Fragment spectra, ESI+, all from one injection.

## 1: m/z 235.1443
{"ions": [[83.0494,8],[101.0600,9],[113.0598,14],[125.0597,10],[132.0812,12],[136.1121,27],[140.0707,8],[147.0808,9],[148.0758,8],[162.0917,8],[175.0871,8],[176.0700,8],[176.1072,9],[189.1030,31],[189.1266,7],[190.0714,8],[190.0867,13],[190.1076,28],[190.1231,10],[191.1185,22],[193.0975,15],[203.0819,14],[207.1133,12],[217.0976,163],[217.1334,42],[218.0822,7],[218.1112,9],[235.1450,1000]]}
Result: The ion is C13H19N2O2+. This ion alone may not settle the call. Eluted at 1.7 min.

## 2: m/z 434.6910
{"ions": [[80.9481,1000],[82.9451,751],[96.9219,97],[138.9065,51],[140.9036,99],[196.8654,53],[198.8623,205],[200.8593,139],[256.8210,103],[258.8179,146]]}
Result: Likely inorganic or metal-containing ion. Eluted at 0.7 min.

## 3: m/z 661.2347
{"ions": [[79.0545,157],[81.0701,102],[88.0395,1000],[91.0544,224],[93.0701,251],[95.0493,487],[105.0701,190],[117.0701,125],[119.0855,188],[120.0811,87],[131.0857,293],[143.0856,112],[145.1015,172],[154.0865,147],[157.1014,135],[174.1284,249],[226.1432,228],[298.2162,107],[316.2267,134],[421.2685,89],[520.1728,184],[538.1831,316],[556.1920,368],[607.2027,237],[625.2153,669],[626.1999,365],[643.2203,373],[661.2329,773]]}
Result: Formula candidates: C30H37N4O13+, score 0.09. Precursor loses 3 H2O to 607.2027. Small ions: 174.1284 C12H16N+, 157.1014 C12H13+, 154.0865 C8H12NO2+, 145.1015 C11H13+, 143.0856 C11H11+, 131.0857 C10H11+, 120.0811 C8H10N+, 119.0855 C9H11+, 117.0701 C9H9+, 105.0701 C8H9+, 95.0493 C6H7O+, 93.0701 C7H9+, 91.0544 C7H7+, 88.0395 C3H6NO2+, 81.0701 C6H9+, 79.0545 C6H7+. Possible markers: 91.0544 (benzyl or tropylium). Eluted at 3.8 min.

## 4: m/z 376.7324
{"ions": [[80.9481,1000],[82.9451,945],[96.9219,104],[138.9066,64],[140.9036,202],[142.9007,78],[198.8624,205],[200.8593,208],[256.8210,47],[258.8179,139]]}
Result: Likely inorganic or metal-containing ion. Eluted at 0.7 min.

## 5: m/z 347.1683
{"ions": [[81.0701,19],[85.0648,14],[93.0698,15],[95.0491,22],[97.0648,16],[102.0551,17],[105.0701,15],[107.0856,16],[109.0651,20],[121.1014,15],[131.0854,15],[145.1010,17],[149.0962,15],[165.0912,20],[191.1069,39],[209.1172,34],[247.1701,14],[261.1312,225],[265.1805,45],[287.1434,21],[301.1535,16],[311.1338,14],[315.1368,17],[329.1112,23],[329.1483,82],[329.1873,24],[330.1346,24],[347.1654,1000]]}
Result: Small ions: 165.0912 C10H13O2+, 149.0962 C10H13O+, 145.1010 C11H13+, 131.0854 C10H11+, 109.0651 C7H9O+, 107.0856 C8H11+, 105.0701 C8H9+, 102.0551 C4H8NO2+, 97.0648 C6H9O+, 95.0491 C6H7O+, 93.0698 C7H9+, 85.0648 C5H9O+, 81.0701 C6H9+. Eluted at 3.8 min.

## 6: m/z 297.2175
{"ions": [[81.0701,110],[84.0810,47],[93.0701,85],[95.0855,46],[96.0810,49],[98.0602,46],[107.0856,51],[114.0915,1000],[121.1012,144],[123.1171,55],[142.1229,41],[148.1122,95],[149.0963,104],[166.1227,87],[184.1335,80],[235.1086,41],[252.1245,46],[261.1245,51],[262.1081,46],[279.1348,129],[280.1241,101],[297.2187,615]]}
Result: Formula candidates: C16H29N2O3+, score 0.41. Small ions: 166.1227 C10H16NO+, 149.0963 C10H13O+, 148.1122 C10H14N+, 123.1171 C9H15+, 114.0915 C6H12NO+, 107.0856 C8H11+, 93.0701 C7H9+, 81.0701 C6H9+. Eluted at 2.0 min.

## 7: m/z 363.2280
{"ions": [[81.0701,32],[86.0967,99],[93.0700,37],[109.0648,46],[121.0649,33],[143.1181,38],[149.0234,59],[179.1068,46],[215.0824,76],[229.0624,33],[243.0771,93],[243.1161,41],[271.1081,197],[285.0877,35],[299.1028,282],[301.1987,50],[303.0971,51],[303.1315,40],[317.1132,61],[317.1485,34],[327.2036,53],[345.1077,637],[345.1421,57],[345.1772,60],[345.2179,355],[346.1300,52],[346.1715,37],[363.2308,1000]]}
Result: Precursor loses H2O to 345.2179. Small ions: 143.1181 C7H15N2O+, 121.0649 C8H9O+, 109.0648 C7H9O+, 93.0700 C7H9+, 86.0967 C5H12N+. Possible markers: 86.0967 (leucine or isoleucine immonium). Eluted at 4.2 min.

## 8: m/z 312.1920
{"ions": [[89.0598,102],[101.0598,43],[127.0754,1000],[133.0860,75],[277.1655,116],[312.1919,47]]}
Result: Small ions: 133.0860 C6H13O3+, 127.0754 C7H11O2+, 89.0598 C4H9O2+. Eluted at 4.1 min.

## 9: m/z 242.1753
{"ions": [[81.0703,29,"C6H9+"],[84.0811,31,"C5H10N+"],[88.0758,69,"C4H10NO+"],[89.0790,29],[95.0855,20,"C7H11+"],[97.0286,23,"C5H5O2+"],[98.0965,59,"C6H12N+"],[100.0758,142,"C5H10NO+"],[102.0911,26,"C5H12NO+"],[109.0647,20,"C7H9O+"],[121.1014,24],[123.1169,32,"C9H15+"],[124.0757,22,"C7H10NO+"],[138.1278,85,"C9H16N+"],[164.1073,22,"C10H14NO+"],[165.0912,22,"C10H13O2+"],[170.0714,93],[171.1575,31],[179.1066,21,"C11H15O2+"],[180.1028,24,"C10H14NO2+"],[197.1307,24],[206.1165,27],[207.1013,47],[224.0928,44],[224.1272,71],[224.1640,78,"C13H22NO2+"],[225.1240,38],[242.1757,1000,"C13H24NO3+ (precursor)"]]}
Result: Best ion formula, uncertain: C13H24NO3+. Eluted at 3.0 min.

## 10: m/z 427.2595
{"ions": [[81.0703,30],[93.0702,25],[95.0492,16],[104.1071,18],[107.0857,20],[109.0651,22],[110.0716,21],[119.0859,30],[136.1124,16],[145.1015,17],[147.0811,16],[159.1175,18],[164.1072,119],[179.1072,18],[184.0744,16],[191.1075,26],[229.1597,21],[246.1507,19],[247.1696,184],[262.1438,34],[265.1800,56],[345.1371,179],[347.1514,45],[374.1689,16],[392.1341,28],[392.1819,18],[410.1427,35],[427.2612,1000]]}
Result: Small ions: 164.1072 C10H14NO+, 145.1015 C11H13+, 136.1124 C9H14N+, 119.0859 C9H11+, 110.0716 C5H8N3+, 109.0651 C7H9O+, 107.0857 C8H11+, 104.1071 C5H14NO+, 95.0492 C6H7O+, 93.0702 C7H9+, 81.0703 C6H9+. Eluted at 3.5 min.

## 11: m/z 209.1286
{"ions": [[87.0437,18,"C4H7O2+"],[89.0598,383],[96.0809,161,"C6H10N+"],[100.0759,25,"C5H10NO+"],[103.0753,26,"C5H11O2+"],[110.0598,21,"C6H8NO+"],[113.1074,60,"C6H13N2+"],[124.0758,41,"C7H10NO+"],[133.0860,163],[149.0968,31,"C10H13O+"],[150.0907,29,"C9H12NO+"],[151.0853,24],[153.0658,32,"C7H9N2O2+"],[154.0493,22],[163.1109,19],[163.1221,24,"C10H15N2+"],[164.0698,43,"C9H10NO2+"],[164.1070,35,"C10H14NO+"],[166.1218,18],[167.0816,50,"C8H11N2O2+"],[177.1025,43,"C10H13N2O+"],[181.0968,19,"C9H13N2O2+"],[191.0822,45],[191.1178,420,"C11H15N2O+"],[192.0638,24],[192.1003,36],[209.1280,1000,"C11H17N2O2+ (precursor)"]]}
Result: Best ion formula, uncertain: C11H17N2O2+. The call may need more than this one scan. Eluted at 2.3 min.

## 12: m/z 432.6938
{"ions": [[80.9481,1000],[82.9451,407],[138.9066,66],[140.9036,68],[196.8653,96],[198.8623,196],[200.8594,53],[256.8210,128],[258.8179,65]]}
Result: Likely inorganic or metal-containing ion. Eluted at 0.7 min.

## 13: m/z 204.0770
{"ions": [[83.0857,152],[93.0700,46,"C7H9+"],[103.0543,94,"C8H7+"],[109.1013,63],[111.0805,481],[123.1169,287],[129.0911,116],[158.0715,158,"C9H8N3+"],[160.0871,1000,"C9H10N3+"],[169.1224,83],[176.0707,52],[187.1330,41],[204.0770,174,"C10H10N3O2+ (precursor)"]]}
Result: Best ion formula, uncertain: C10H10N3O2+. The call may need more than this one scan. Eluted at 4.3 min.

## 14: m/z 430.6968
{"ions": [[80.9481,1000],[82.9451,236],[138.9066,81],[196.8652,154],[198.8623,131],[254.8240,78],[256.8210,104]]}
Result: Likely inorganic or metal-containing ion. Eluted at 0.8 min.

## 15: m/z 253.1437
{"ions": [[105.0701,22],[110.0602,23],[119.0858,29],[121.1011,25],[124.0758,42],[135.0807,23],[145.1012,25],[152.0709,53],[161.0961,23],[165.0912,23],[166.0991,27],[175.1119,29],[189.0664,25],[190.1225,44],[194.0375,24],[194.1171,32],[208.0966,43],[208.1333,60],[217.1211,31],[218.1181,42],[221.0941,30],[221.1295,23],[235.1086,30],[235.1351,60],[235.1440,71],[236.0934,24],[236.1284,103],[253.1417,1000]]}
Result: Small ions: 165.0912 C10H13O2+, 145.1012 C11H13+, 135.0807 C9H11O+, 119.0858 C9H11+, 105.0701 C8H9+. Eluted at 3.3 min.

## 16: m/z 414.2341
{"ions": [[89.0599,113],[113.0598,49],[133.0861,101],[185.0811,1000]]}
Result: Formula candidates: C17H36NO10+, score 0.33. Small ions: 133.0861 C6H13O3+, 89.0599 C4H9O2+. Eluted at 3.7 min.

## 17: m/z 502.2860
{"ions": [[89.0598,140,"C4H9O2+"],[99.0442,72,"C5H7O2+"],[113.0598,78,"C6H9O2+"],[125.0598,138,"C7H9O2+"],[133.0860,88,"C6H13O3+"],[167.0704,56,"C9H11O3+"],[185.0810,1000,"C9H13O4+"],[229.1070,112,"C11H17O5+"],[273.1343,62,"C13H21O6+"],[449.2380,99,"C21H37O10+"]]}
Result: Best ion formula, uncertain: C21H44NO12+. Eluted at 4.2 min.
Ranked candidates for C21H40O12 [M+NH4]+: COCC(OC)C(OC1OC(COC)C(OC)C(OC)C1OC)C(OC)C(OC)C(=O)OC: 0.15; COCC1OC(OCC(OC)C(OC)C(OC)C(OC)C(=O)OC)C(OC)C(OC)C1OC: 0.04; COCC(OC)C(OC)C(OC1(OC)COC(COC)C(OC)C1OC)C(OC)C(=O)OC: 0.04; not listed: 0.77

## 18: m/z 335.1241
{"ions": [[95.0492,133,"C6H7O+"],[97.0648,269,"C6H9O+"],[107.0857,120,"C8H11+"],[109.0649,144,"C7H9O+"],[119.0859,122,"C9H11+"],[123.0805,125,"C8H11O+"],[124.0759,266,"C7H10NO+"],[125.0599,695,"C7H9O2+"],[131.0857,124,"C10H11+"],[135.0808,131,"C9H11O+"],[138.0916,137,"C8H12NO+"],[142.0864,1000,"C7H12NO2+"],[157.1013,135,"C12H13+"],[161.0960,123,"C11H13O+"],[173.0961,133,"C12H13O+"],[187.1116,117,"C13H15O+"],[211.1124,118,"C15H15O+"],[229.1229,125,"C15H17O2+"],[271.1346,198],[275.1375,163],[289.1518,165],[299.1008,203],[299.1335,148],[303.1333,165],[317.1118,275],[317.1475,626],[317.1862,173],[318.1367,326]]}
Result: Best ion formula, uncertain: C16H19N2O6+. Possibly formed in the source. Eluted at 4.0 min.

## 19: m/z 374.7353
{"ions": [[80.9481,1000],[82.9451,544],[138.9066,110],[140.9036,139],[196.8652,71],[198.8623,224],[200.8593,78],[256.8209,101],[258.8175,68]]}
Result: Likely inorganic or metal-containing ion. Eluted at 0.7 min.

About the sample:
Source given for the study: Ocean Environmental Samples
Acquired on: Q Exactive
Method: Q Exactive
Dataset: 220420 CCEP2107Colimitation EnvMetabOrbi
